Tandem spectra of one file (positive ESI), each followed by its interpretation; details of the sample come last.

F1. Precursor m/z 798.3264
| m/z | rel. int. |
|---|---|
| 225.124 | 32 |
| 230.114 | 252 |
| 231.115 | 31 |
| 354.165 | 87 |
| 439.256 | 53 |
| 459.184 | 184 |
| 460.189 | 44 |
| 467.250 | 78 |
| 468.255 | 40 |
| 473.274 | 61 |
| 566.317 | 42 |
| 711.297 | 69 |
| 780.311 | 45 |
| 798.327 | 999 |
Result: C35H49N7NaO13+; most likely C35H49N7O13 as [M+Na]+. No structure assigned. Another ion of the same compound would help confirm this. (p = 0.75). RT 347 s.

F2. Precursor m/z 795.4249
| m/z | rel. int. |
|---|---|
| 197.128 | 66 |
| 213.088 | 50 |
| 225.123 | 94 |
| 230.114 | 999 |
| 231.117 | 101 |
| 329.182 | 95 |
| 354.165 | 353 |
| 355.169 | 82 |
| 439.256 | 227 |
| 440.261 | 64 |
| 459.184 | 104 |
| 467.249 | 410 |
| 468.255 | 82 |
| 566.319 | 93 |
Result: C36H59N8O12+; most likely C36H58N8O12 as [M+H]+. No structure assigned. (p = 0.79). RT 349 s.
Ranked candidates for C36H58N8O12 [M+H]+: CCC(C)C(NC(=O)C(CCC(=O)O)NC(=O)C(CC(C)C)NC(=O)C1CCC(=O)N1)C(=O)NC(C(=O)N1CCCC1C(=O)NC(CC(N)=O)C(=O)O)C(C)C (in silico): 0.08; CCC(C)C(NC(=O)C1CCC(=O)N1)C(=O)NC(CCC(=O)O)C(=O)NC(C(=O)NC(C(=O)N1CCCC1C(=O)NC(CC(N)=O)C(=O)O)C(C)C)C(C)CC (in silico): 0.03; something else: 0.89
Peak assignments: m/z 459.184 C17H27N6O9+; m/z 354.165 C16H24N3O6+; m/z 230.114 C9H16N3O4+; m/z 225.123 C11H17N2O3+; m/z 197.128 C10H17N2O2+

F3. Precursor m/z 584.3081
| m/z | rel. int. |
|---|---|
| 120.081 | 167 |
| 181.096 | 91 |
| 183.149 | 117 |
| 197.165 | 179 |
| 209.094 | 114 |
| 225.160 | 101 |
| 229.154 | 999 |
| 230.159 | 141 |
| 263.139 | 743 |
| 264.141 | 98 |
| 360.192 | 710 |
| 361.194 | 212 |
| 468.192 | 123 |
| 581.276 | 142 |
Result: Tentative composition C30H42N5O7+. (p = 0.64). RT 353 s.
Peak assignments: m/z 468.192 C25H28N2O7+•; m/z 360.192 C19H26N3O4+; m/z 263.139 C14H19N2O3+; m/z 229.154 C11H21N2O3+; m/z 225.160 C12H21N2O2+; m/z 209.094 C13H11N3+•; m/z 197.165 C11H21N2O+; m/z 183.149 C10H19N2O+; m/z 120.081 C8H10N+

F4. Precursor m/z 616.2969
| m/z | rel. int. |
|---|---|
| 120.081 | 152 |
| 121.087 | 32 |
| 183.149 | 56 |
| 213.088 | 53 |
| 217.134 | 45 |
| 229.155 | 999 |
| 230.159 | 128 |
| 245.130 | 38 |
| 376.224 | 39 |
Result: C30H42N5O9+; most likely C30H41N5O9 as [M+H]+. No structure assigned. (p = 0.81). RT 354 s.
Ranked candidates for C30H41N5O9 [M+H]+: CCC(C)C(NC(=O)C1CCCN1C(=O)C(Cc1ccccc1)NC(=O)C(CCC(=O)O)NC(=O)C1CCC(=O)N1)C(=O)O (in silico): 0.07; CC(C)CC(NC(=O)C1CCCN1C(=O)C(Cc1ccccc1)NC(=O)C(CCC(=O)O)NC(=O)C1CCC(=O)N1)C(=O)O (in silico): 0.04; something else: 0.89
Peak assignments: m/z 229.155 C11H21N2O3+; m/z 217.134 C13H17N2O+; m/z 213.088 C9H13N2O4+; m/z 183.149 C10H19N2O+; m/z 120.081 C8H10N+

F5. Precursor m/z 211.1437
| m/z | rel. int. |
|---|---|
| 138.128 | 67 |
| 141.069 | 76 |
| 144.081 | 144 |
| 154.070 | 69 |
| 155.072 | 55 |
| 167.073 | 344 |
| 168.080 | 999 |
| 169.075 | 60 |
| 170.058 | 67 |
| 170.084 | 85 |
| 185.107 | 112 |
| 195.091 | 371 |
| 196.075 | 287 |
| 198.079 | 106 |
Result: Tentative composition C11H19N2O2+. The call may need more than this one scan. Much of the strong signal is not assigned to this ion. RT 360 s.

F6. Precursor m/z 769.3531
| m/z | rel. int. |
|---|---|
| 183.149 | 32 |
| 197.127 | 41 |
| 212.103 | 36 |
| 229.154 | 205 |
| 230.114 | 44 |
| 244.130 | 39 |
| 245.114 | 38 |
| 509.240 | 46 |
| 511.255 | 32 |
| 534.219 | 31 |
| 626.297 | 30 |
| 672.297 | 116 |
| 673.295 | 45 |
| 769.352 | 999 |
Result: C39H50N6NaO9+; most likely C39H50N6O9 as [M+Na]+. No structure assigned. Another ion of the same compound would help confirm this. (p = 0.84). RT 361 s.
Peak assignments: m/z 769.352 C39H50N6NaO9+ (precursor); m/z 230.114 C9H16N3O4+; m/z 212.103 C9H14N3O3+; m/z 183.149 C10H19N2O+

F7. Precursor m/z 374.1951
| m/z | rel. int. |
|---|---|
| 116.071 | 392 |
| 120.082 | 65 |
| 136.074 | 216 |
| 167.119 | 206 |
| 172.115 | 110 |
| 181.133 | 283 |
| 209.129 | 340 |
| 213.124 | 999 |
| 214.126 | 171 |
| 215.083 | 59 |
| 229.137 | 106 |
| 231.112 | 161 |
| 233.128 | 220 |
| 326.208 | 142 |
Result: Fragments with one fitting formula: 167.119 C9H15N2O+, 116.071 C5H10NO2+. RT 363 s.

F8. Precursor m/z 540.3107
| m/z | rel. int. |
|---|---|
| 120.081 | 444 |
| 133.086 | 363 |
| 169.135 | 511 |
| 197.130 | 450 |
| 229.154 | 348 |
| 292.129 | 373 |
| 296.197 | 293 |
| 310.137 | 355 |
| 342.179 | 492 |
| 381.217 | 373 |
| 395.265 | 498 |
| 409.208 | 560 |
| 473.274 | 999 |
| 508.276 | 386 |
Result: Fragments with one fitting formula: 169.135 C9H17N2O+, 120.081 C8H10N+. Often a marker: 120.081 (phenylalanine immonium); isomers are possible. RT 376 s.

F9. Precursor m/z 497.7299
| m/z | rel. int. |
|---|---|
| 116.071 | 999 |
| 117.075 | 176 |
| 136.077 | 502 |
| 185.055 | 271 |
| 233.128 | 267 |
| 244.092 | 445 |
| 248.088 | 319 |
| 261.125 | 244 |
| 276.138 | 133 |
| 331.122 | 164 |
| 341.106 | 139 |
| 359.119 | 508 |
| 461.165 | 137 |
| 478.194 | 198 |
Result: Fragments with one fitting formula: 136.077 C8H10NO+, 116.071 C5H10NO2+. Often a marker: 136.077 (tyrosine immonium); isomers are possible. RT 377 s.

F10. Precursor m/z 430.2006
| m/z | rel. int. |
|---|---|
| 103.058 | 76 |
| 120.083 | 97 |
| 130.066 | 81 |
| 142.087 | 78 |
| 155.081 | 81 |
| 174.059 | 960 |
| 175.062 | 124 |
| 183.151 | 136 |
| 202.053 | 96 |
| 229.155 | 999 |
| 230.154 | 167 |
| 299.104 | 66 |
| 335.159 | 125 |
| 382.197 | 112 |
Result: Tentative composition C19H32N3O6S+. Likely class: Carboxylic acids and derivatives. (p = 0.74). RT 378 s.
Peak assignments: m/z 382.197 C18H28N3O6+ (loss of CH4S); m/z 335.159 C17H23N2O5+ (loss of C2H9NOS); m/z 230.154 C15H20NO+; m/z 229.155 C11H21N2O3+; m/z 202.053 C8H12NO3S+; m/z 174.059 C7H12NO2S+; m/z 155.081 C7H11N2O2+; m/z 142.087 C7H12NO2+; m/z 130.066 C9H8N+; m/z 103.058 C5H11S+

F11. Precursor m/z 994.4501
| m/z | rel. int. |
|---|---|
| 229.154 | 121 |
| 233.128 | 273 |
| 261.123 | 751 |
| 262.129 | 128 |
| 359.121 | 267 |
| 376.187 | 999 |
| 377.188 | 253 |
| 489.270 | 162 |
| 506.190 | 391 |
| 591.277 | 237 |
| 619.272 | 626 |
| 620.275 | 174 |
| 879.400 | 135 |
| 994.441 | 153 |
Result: Tentative composition C47H64N9O15+. (p = 0.61). RT 379 s.
Peak assignments: m/z 994.441 C47H64N9O15+ (precursor); m/z 261.123 C14H17N2O3+; m/z 233.128 C13H17N2O2+

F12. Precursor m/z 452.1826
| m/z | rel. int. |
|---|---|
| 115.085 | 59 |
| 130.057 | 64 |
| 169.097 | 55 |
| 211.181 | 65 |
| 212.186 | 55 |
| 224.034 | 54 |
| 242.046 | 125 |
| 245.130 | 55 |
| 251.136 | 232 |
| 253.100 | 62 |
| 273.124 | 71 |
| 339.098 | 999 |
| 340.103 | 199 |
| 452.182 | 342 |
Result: C19H31N3NaO6S+; most likely C19H31N3O6S as [M+Na]+. No structure assigned. Likely class: Carboxylic acids and derivatives. This scan alone may not settle the call. (p = 0.87). RT 379 s.
Peak assignments: m/z 452.182 C19H31N3NaO6S+ (precursor); m/z 339.098 C13H20N2NaO5S+ (loss of C6H11NO); m/z 251.136 C11H20N2NaO3+; m/z 211.181 C12H23N2O+; m/z 169.097 C8H13N2O2+

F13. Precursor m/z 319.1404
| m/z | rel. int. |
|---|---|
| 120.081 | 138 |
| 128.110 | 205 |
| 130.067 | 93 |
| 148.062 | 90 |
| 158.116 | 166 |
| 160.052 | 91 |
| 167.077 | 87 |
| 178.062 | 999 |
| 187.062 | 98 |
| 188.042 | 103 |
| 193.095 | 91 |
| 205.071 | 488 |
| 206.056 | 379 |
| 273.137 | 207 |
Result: C15H19N4O4+; most likely C15H18N4O4 as [M+H]+. No structure assigned. Likely class: Carboxylic acids and derivatives. This scan alone may not settle the call. (p = 0.89). RT 381 s.
Peak assignments: m/z 206.056 C9H8N3O3+ (loss of C6H11NO); m/z 205.071 C9H9N4O2+ (loss of C6H10O2); m/z 187.062 C9H7N4O+ (loss of C6H12O3); m/z 178.062 C8H8N3O2+ (loss of C7H11NO2); m/z 120.081 C8H10N+ (loss of C7H9N3O4)

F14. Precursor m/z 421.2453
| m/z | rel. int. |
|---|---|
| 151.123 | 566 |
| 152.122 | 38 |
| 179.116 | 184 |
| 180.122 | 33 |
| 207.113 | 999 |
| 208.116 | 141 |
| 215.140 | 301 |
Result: C21H33N4O5+; most likely C21H32N4O5 as [M+H]+. No structure assigned. Likely class: Carboxylic acids and derivatives. (p = 0.83). RT 382 s.
Peak assignments: m/z 215.140 C10H19N2O3+; m/z 207.113 C11H15N2O2+; m/z 151.123 C9H15N2+

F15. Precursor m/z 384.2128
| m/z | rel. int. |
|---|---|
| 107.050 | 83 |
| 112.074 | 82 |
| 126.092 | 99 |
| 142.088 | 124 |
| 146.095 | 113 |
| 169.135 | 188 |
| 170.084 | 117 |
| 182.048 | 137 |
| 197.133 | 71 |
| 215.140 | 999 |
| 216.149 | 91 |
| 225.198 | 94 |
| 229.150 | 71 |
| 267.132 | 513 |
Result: Tentative composition C18H30N3O6+. (p = 0.57). RT 385 s.
Peak assignments: m/z 216.149 C13H18N3+ (loss of C5H12O6); m/z 215.140 C10H19N2O3+ (loss of C8H11NO3); m/z 197.133 C15H17+ (loss of C3H13N3O6); m/z 182.048 C11H6N2O+•; m/z 170.084 C11H10N2+•; m/z 126.092 C7H12NO+; m/z 107.050 C7H7O+

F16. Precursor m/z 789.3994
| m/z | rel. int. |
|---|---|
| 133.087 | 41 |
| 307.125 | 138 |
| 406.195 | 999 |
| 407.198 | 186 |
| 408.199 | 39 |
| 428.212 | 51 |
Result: Tentative composition C36H58N6NaO12+. (p = 0.51). RT 388 s.
Peak assignments: m/z 133.087 C6H13O3+

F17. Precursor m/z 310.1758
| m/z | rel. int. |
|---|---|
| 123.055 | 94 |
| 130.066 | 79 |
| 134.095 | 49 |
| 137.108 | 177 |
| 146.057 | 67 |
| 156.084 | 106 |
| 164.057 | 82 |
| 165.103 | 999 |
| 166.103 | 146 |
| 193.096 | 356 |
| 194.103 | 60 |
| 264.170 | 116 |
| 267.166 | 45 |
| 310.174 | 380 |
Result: C15H24N3O4+; most likely C15H23N3O4 as [M+H]+. No structure assigned. Likely class: Carboxylic acids and derivatives. (p = 0.82). RT 389 s.
Peak assignments: m/z 310.174 C15H24N3O4+ (precursor); m/z 264.170 C14H22N3O2+ (loss of CH2O2); m/z 165.103 C9H13N2O+ (loss of C6H11NO3); m/z 146.057 C4H8N3O3+ (loss of C11H16O); m/z 137.108 C8H13N2+ (loss of C7H11NO4); m/z 130.066 C9H8N+ (loss of C6H16N2O4); m/z 123.055 C6H7N2O+ (loss of C9H17NO3)

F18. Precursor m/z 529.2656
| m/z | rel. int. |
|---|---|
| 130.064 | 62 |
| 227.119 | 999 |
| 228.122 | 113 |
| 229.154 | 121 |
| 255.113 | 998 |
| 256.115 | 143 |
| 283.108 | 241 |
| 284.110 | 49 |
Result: Tentative composition C27H37N4O7+. Another ion of the same compound would help confirm this. (p = 0.87). RT 390 s.
Peak assignments: m/z 283.108 C16H15N2O3+; m/z 255.113 C15H15N2O2+; m/z 229.154 C11H21N2O3+; m/z 227.119 C14H15N2O+

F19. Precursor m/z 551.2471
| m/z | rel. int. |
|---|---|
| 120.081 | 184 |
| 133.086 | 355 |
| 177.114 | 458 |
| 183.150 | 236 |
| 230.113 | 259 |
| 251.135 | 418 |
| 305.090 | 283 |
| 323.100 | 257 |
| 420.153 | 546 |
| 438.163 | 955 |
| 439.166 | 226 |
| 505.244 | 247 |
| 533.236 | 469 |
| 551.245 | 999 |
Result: Tentative formulas, best first: C30H33F2N4O4+ (95% of fragment height); C27H34F3N4O5+ (95% of fragment height). Neutral losses: H2O to 533.236, CH2O2 to 505.244. Fragments with one fitting formula: 120.081 C8H10N+. Often a marker: 120.081 (phenylalanine immonium); isomers are possible. RT 391 s.

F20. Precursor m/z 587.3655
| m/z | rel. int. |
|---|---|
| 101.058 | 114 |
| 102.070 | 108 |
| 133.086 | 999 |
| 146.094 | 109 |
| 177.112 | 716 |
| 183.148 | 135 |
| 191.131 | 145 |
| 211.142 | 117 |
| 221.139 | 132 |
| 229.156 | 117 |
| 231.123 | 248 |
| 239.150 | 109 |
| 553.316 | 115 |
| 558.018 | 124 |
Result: Fragments with one fitting formula: 133.086 C6H13O3+. Often a marker: 133.086 (polyethylene glycol unit); isomers are possible. RT 394 s.

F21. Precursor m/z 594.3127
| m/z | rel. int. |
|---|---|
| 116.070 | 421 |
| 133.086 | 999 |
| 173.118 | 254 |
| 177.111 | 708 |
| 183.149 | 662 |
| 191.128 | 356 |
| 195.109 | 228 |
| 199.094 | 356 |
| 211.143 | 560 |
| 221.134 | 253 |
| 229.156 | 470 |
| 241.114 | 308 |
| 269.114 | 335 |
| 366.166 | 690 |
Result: C28H44N5O9+; most likely C28H43N5O9 as [M+H]+. No structure assigned. (p = 0.82). RT 394 s.
Peak assignments: m/z 366.166 C17H24N3O6+; m/z 269.114 C12H17N2O5+; m/z 241.114 C6H17N4O6+; m/z 229.156 C11H21N2O3+; m/z 221.134 C17H17+; m/z 211.143 C9H17N5O+•; m/z 199.094 C5H15N2O6+; m/z 195.109 C5H15N4O4+; m/z 191.128 C9H19O4+; m/z 183.149 C10H19N2O+; m/z 173.118 C9H17O3+; m/z 133.086 C6H13O3+; m/z 116.070 C5H10NO2+

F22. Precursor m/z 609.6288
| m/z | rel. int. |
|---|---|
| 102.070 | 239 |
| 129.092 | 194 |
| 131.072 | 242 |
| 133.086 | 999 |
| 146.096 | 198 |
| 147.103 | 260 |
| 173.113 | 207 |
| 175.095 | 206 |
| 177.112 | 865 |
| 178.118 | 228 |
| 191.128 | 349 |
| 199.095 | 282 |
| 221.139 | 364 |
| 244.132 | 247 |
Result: Fragments with one fitting formula: 146.096 C10H12N+, 133.086 C6H13O3+, 129.092 C7H13O2+. Often a marker: 133.086 (polyethylene glycol unit); isomers are possible. RT 394 s.

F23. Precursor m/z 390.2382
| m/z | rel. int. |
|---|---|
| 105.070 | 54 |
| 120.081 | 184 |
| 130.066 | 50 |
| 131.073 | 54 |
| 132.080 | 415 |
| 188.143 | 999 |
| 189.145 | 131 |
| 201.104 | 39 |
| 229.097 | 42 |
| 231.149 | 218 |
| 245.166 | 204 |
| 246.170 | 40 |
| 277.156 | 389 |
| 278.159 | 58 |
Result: Tentative composition C21H32N3O4+. (p = 0.78). RT 395 s.
Peak assignments: m/z 277.156 C15H21N2O3+ (loss of C6H11NO); m/z 245.166 C15H21N2O+ (loss of C6H11NO3); m/z 231.149 C14H19N2O+ (loss of C7H13NO3); m/z 229.097 C13H13N2O2+ (loss of C8H19NO2); m/z 188.143 C13H18N+; m/z 132.080 C9H10N+; m/z 130.066 C9H8N+; m/z 120.081 C8H10N+; m/z 105.070 C8H9+

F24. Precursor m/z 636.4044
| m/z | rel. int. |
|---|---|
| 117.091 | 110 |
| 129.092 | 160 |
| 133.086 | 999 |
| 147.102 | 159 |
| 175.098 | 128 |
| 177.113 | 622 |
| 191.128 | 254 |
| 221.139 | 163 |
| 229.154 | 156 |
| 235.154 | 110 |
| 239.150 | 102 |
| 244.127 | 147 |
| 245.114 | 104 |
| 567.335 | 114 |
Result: Tentative formulas, best first: C34H58N3O6S+ (96% of fragment height). Fragments with one fitting formula: 147.102 C7H15O3+, 129.092 C7H13O2+. RT 395 s.

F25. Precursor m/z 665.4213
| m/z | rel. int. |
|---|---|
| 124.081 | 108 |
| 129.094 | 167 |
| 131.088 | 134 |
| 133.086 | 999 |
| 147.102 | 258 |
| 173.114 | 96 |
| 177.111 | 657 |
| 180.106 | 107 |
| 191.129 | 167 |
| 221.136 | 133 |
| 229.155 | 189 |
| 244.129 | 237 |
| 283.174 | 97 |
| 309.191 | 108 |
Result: Fragments with one fitting formula: 147.102 C7H15O3+, 133.086 C6H13O3+. Often a marker: 133.086 (polyethylene glycol unit); isomers are possible. RT 395 s.

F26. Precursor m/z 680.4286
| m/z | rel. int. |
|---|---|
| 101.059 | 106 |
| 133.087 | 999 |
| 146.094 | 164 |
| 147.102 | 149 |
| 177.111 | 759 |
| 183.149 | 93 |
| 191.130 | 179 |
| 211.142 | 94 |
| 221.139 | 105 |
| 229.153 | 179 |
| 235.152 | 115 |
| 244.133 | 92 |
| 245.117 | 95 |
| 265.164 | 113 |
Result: Fragments with one fitting formula: 147.102 C7H15O3+, 133.087 C6H13O3+. Often a marker: 133.087 (polyethylene glycol unit); isomers are possible. RT 396 s.

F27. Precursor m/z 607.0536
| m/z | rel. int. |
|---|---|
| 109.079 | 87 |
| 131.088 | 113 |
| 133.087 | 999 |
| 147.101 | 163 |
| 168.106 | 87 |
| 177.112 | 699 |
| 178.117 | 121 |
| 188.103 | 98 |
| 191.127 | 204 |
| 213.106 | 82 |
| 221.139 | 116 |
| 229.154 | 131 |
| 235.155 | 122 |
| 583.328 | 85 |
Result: Fragments with one fitting formula: 133.087 C6H13O3+. Often a marker: 133.087 (polyethylene glycol unit); isomers are possible. RT 397 s.

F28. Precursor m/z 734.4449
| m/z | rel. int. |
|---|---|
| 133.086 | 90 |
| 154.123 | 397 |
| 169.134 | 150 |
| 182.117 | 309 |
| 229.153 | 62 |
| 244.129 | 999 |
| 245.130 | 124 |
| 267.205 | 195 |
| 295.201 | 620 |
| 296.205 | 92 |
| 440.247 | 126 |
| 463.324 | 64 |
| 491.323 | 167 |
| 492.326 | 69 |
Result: C36H60N7O9+; most likely C36H59N7O9 as [M+H]+. No structure assigned. (p = 0.78). RT 398 s.
Peak assignments: m/z 440.247 C15H34N7O8+; m/z 267.205 C13H25N5O+•; m/z 244.129 C10H18N3O4+; m/z 182.117 C10H16NO2+; m/z 169.134 C9H17N2O+; m/z 154.123 C9H16NO+

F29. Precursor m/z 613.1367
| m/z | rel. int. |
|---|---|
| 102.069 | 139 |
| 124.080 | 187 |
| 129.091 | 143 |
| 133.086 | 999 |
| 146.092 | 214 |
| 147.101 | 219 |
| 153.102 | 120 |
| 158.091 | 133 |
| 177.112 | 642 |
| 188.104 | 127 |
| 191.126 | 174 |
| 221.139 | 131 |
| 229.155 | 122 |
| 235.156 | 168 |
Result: Fragments with one fitting formula: 146.092 C5H12N3O2+, 133.086 C6H13O3+, 129.091 C7H13O2+. Often a marker: 133.086 (polyethylene glycol unit); isomers are possible. RT 400 s.

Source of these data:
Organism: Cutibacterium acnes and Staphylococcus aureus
MS platform: maXis
This injection: treatment: coculture; method: C18 reversed phase, maXis Q-TOF, ESI positive; strain: KPA171202 and JE2; medium: BHI with XAD16; setting: anaerobic; extract: methanol-water (4:1); material: culture XAD16 extract
Dataset: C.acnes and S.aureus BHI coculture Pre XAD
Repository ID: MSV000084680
